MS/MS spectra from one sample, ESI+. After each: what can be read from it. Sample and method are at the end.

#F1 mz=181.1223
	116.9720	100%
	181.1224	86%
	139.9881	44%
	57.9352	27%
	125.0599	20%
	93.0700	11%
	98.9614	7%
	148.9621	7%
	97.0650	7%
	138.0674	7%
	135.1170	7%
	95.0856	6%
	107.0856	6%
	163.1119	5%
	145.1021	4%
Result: The ion is C11H17O2+. This scan alone may not settle the call. Much of the strong signal is not assigned to this ion. Retention 18.0 min.

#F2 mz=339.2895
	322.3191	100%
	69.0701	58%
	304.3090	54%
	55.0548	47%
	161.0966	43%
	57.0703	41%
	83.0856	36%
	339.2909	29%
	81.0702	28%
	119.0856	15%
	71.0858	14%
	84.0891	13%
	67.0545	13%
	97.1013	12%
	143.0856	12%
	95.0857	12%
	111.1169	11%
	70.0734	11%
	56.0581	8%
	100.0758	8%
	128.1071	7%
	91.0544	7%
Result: The ion is C21H39O3+. (p = 0.96). Retention 18.3 min.
Annotated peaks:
55.0548 C4H7+
57.0703 C4H9+
67.0545 C5H7+
69.0701 C5H9+
71.0858 C5H11+
81.0702 C6H9+
83.0856 C6H11+
91.0544 C7H7+
95.0857 C7H11+
97.1013 C7H13+
111.1169 C8H15+
119.0856 C9H11+
143.0856 C11H11+
161.0966 C11H13O+
339.2909 precursor

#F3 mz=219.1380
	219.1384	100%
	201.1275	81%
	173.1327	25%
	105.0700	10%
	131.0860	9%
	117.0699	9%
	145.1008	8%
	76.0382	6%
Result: [M+H]+ of C14H18O2; a weak lead is Pterosin B, Cc1cc2c(c(C)c1CCO)C(=O)C(C)C2 or something close to it. (p = 0.61). Retention 17.6 min.
Possible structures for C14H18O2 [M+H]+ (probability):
Pterosin B, Cc1cc2c(c(C)c1CCO)C(=O)C(C)C2, p=0.44
5-ethyl-3-hydroxy-3,8-dimethyl-1,2-dihydroazulen-6-one, CCc1cc2c(c(C)cc1=O)CCC2(C)O, p=0.03
something else, p=0.53
Annotated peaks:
105.0700 C8H9+
117.0699 C9H9+
131.0860 C10H11+
145.1008 C11H13+
173.1327 C13H17+
201.1275 C14H17O+
219.1384 precursor

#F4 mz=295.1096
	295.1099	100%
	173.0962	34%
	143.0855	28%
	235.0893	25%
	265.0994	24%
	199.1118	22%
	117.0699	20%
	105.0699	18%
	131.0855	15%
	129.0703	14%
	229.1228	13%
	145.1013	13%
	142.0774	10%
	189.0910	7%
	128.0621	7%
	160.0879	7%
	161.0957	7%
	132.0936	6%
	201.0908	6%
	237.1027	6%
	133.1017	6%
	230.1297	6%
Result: Ion formula probably C16H20ClO3+. (p = 0.71). Retention 18.1 min.
Annotated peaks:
105.0699 C8H9+
117.0699 C9H9+
128.0621 C10H8+•
129.0703 C10H9+
131.0855 C10H11+
132.0936 C10H12+•
133.1017 C10H13+
142.0774 C11H10+•
143.0855 C11H11+
145.1013 C11H13+
160.0879 C11H12O+•
161.0957 C11H13O+
173.0962 C12H13O+
189.0910 C12H13O2+
199.1118 C14H15O+
201.0908 C13H13O2+
229.1228 C15H17O2+
230.1297 C15H18O2+•
235.0893 C14H16ClO+
265.0994 C15H18ClO2+
295.1099 precursor

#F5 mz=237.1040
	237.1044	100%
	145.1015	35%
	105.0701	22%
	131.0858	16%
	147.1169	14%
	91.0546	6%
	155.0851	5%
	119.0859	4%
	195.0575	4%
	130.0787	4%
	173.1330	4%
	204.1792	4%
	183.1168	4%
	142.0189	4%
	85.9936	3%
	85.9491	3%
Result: Ranked ion formulas (unconfirmed): C14H18ClO+ (71% of fragment height); C13H18O2P+ (67% of fragment height). Under C14H18ClO+: fragment formulas: 195.0575 C11H12ClO+, 183.1168 C14H15+, 173.1330 C13H17+, 155.0851 C12H11+, 147.1169 C11H15+, 145.1015 C11H13+, 131.0858 C10H11+, 119.0859 C9H11+, 105.0701 C8H9+, 91.0546 C7H7+. Losses from the precursor: C3H6 to 195.0575. Retention 18.1 min.

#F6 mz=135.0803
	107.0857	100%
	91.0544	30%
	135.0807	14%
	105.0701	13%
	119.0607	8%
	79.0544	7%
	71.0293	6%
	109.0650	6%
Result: Ion C9H11O+, likely [M+H]+ of C9H10O; structure open. (p = 0.88). Retention 17.5 min.
Possible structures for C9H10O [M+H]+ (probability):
3,4-Dimethylbenzaldehyde, Cc1ccc(C=O)cc1C, p=0.15
2,4-Dimethylbenzaldehyde, Cc1ccc(C=O)c(C)c1, p=0.07
3,5-Dimethylbenzaldehyde, Cc1cc(C)cc(C=O)c1, p=0.04
something else, p=0.74
Annotated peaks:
79.0544 C6H7+
91.0544 C7H7+
105.0701 C8H9+
107.0857 C8H11+
109.0650 C7H9O+
135.0807 precursor

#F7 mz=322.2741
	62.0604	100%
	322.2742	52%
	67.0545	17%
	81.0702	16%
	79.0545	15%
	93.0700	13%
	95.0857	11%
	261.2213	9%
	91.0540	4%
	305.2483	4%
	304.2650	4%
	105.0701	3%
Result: A weak lead: NAE 18:3, C20H35NO2, [M+H]+. (p = 0.96). Retention 18.5 min.
Annotated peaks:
62.0604 C2H8NO+
67.0545 C5H7+
79.0545 C6H7+
81.0702 C6H9+
91.0540 C7H7+
93.0700 C7H9+
95.0857 C7H11+
261.2213 C18H29O+
322.2742 precursor

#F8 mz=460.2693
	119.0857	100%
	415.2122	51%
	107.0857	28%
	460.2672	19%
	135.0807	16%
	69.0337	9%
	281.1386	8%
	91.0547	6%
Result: Ranked ion formulas (unconfirmed): C26H38NO6+ (82% of fragment height). Under C26H38NO6+: fragments: 415.2122 C24H31O6+, 281.1386 C15H21O5+, 135.0807 C9H11O+, 119.0857 C9H11+, 107.0857 C8H11+, 91.0547 C7H7+, 69.0337 C4H5O+. Losses from the precursor: C2H7N to 415.2122. Retention 17.7 min.

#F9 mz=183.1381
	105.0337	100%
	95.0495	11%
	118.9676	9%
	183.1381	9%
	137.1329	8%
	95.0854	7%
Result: Ion formula probably C11H19O2+. Much of the strong signal is not assigned to this ion. Retention 17.6 min.

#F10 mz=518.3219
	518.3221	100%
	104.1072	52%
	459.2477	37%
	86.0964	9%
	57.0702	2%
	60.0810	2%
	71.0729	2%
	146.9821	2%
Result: Likely the lipid LPC 16:0 (C24H50NO7P, [M+Na]+). (p = 0.72). Retention 18.2 min.
Annotated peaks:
57.0702 C4H9+
60.0810 C3H10N+
86.0964 C5H12N+
104.1072 C5H14NO+
459.2477 C21H41NaO7P+
518.3221 precursor

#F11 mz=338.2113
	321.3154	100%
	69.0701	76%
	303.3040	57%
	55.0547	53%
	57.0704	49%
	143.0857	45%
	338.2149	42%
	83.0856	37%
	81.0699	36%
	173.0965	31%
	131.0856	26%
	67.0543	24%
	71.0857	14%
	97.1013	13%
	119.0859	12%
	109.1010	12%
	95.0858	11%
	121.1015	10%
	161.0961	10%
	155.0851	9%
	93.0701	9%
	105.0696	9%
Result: Small ions: 143.0857 C11H11+, 131.0856 C10H11+, 121.1015 C9H13+, 119.0859 C9H11+, 109.1010 C8H13+, 105.0696 C8H9+, 97.1013 C7H13+, 95.0858 C7H11+, 93.0701 C7H9+, 83.0856 C6H11+, 81.0699 C6H9+, 71.0857 C5H11+, 69.0701 C5H9+, 67.0543 C5H7+, 57.0704 C4H9+, 55.0547 C4H7+. Retention 18.5 min.

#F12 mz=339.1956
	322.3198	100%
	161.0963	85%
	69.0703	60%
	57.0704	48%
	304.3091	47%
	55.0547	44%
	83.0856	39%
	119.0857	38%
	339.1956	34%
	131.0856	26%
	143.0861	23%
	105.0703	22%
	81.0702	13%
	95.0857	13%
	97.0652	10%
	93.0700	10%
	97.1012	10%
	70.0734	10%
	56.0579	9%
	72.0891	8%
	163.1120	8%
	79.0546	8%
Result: The ion is C22H27O3+. This ion alone may not settle the call. (p = 0.92). Retention 18.2 min.
Annotated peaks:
55.0547 C4H7+
57.0704 C4H9+
69.0703 C5H9+
79.0546 C6H7+
81.0702 C6H9+
83.0856 C6H11+
93.0700 C7H9+
95.0857 C7H11+
97.0652 C6H9O+
97.1012 C7H13+
105.0703 C8H9+
119.0857 C9H11+
131.0856 C10H11+
143.0861 C11H11+
161.0963 C11H13O+
163.1120 C11H15O+
339.1956 precursor

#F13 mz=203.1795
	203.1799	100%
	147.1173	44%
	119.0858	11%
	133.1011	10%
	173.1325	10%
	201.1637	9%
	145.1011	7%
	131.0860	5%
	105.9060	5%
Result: [M+H-H2O]+ of C15H24O; best candidate, uncertain: 2,6-di-tert-butyl-4-methylphenol, Cc1cc(C(C)(C)C)c(O)c(C(C)(C)C)c1. (p = 0.55). Retention 18.2 min.
Possible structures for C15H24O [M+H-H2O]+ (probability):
2,6-di-tert-butyl-4-methylphenol, Cc1cc(C(C)(C)C)c(O)c(C(C)(C)C)c1, p=0.55
something else, p=0.45
Annotated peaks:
119.0858 C9H11+
131.0860 C10H11+
133.1011 C10H13+
145.1011 C11H13+
147.1173 C11H15+
173.1325 C13H17+
203.1799 precursor

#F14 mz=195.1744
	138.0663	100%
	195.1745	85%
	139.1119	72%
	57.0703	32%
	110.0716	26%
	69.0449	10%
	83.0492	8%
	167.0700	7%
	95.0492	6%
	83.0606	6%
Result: Ion C13H23O+, likely [M+H]+ of C13H22O; structure open. Retention 18.4 min.

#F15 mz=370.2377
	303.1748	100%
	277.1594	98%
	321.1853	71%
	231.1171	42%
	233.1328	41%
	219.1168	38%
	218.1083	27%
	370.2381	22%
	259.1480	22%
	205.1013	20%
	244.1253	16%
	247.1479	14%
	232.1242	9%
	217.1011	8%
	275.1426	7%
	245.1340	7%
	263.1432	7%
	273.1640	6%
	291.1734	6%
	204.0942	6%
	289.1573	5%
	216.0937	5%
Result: Ion C23H32NO3+, likely [M+NH4]+ of C23H28O3; structure open. (p = 0.84). Retention 18.2 min.
Annotated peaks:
259.1480 C20H19+
273.1640 C21H21+
275.1426 C20H19O+
277.1594 C20H21O+
303.1748 C22H23O+
321.1853 C22H25O2+
370.2381 precursor

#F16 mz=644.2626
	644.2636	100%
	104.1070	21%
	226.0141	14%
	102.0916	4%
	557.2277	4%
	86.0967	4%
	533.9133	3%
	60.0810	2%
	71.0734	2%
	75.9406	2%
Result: Ranked ion formulas (unconfirmed): C33H43NO10P+ (84% of fragment height). Small ions: 104.1070 C5H14NO+, 102.0916 C5H12NO+, 86.0967 C5H12N+, 60.0810 C3H10N+. Retention 18.5 min.

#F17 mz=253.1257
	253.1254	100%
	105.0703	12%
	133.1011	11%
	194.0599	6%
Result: Ion C14H21O2S+, likely [M+H]+ of C14H20O2S; structure open. (p = 0.84). Retention 17.8 min.
Annotated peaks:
105.0703 C8H9+
133.1011 C10H13+
253.1254 precursor

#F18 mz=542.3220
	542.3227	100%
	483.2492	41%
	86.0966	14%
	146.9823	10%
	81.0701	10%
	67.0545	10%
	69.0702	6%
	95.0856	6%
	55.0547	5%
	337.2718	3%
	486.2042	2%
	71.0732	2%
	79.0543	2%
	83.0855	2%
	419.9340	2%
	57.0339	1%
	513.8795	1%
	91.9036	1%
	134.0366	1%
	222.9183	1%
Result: Likely the lipid LPC 18:2 (C26H50NO7P, [M+Na]+). (p = 0.83). Retention 17.7 min.
Annotated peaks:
55.0547 C4H7+
67.0545 C5H7+
69.0702 C5H9+
79.0543 C6H7+
81.0701 C6H9+
86.0966 C5H12N+
95.0856 C7H11+
146.9823 C2H5NaO4P+
337.2718 C19H38NaO3+
483.2492 C23H41NaO7P+
542.3227 precursor

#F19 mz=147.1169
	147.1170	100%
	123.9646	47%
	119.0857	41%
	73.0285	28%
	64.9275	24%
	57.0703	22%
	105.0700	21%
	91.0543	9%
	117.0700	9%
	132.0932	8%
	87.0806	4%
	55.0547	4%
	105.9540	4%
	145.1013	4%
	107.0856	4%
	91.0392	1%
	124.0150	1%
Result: The ion is C11H15+. (p = 0.98). Retention 18.3 min.
Possible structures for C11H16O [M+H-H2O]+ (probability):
p-tert-Butylbenzyl alcohol, CC(C)(C)c1ccc(CO)cc1, p=0.35
2-tert-butyl-4-methylidenecyclohexa-2,5-dien-1-ol, C=C1C=CC(O)C(C(C)(C)C)=C1, p=0.05
something else, p=0.60
Annotated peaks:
55.0547 C4H7+
57.0703 C4H9+
91.0543 C7H7+
105.0700 C8H9+
107.0856 C8H11+
117.0700 C9H9+
119.0857 C9H11+
132.0932 C10H12+•
147.1170 precursor

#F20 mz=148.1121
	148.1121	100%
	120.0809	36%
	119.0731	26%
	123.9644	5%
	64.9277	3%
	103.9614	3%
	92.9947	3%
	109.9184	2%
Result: Ion C10H14N+, likely [M+H]+ of C10H13N; structure open. (p = 0.77). Retention 18.2 min.
Possible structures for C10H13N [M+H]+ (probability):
5-ethyl-2,3-dihydro-1H-indole, CCc1ccc2c(c1)CCN2, p=0.07
7-ethyl-2,3-dihydro-1H-indole, CCc1cccc2c1NCC2, p=0.04
something else, p=0.89
Annotated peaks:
119.0731 C8H9N+•
120.0809 C8H10N+
148.1121 precursor

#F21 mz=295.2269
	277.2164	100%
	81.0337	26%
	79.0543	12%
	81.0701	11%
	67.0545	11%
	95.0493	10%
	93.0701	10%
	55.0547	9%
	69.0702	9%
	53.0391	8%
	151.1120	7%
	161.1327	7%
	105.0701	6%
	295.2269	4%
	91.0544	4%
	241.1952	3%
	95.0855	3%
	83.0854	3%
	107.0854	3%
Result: A weak lead: FA 18:3;O, C18H30O3, [M+H]+. (p = 0.53). Retention 18.4 min.
Annotated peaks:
53.0391 C4H5+
55.0547 C4H7+
67.0545 C5H7+
69.0702 C5H9+
79.0543 C6H7+
81.0337 C5H5O+
81.0701 C6H9+
91.0544 C7H7+
93.0701 C7H9+
95.0493 C6H7O+
105.0701 C8H9+
151.1120 C10H15O+
161.1327 C12H17+
277.2164 C18H29O2+
295.2269 precursor

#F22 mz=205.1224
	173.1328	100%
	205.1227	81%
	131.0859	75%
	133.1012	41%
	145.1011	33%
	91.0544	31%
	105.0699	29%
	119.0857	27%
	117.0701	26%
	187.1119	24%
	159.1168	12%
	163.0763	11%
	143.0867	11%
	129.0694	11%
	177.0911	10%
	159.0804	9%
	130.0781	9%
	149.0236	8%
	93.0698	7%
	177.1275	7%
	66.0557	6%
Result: The ion is C13H17O2+. (p = 1.00). Retention 17.6 min.
Annotated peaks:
91.0544 C7H7+
93.0698 C7H9+
105.0699 C8H9+
117.0701 C9H9+
119.0857 C9H11+
129.0694 C10H9+
131.0859 C10H11+
133.1012 C10H13+
143.0867 C11H11+
145.1011 C11H13+
159.0804 C11H11O+
159.1168 C12H15+
163.0763 C10H11O2+
177.0911 C11H13O2+
177.1275 C12H17O+
187.1119 C13H15O+
205.1227 precursor

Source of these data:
MS platform: Thermo Q-Exactive Focus
Run type: pooled QC
Data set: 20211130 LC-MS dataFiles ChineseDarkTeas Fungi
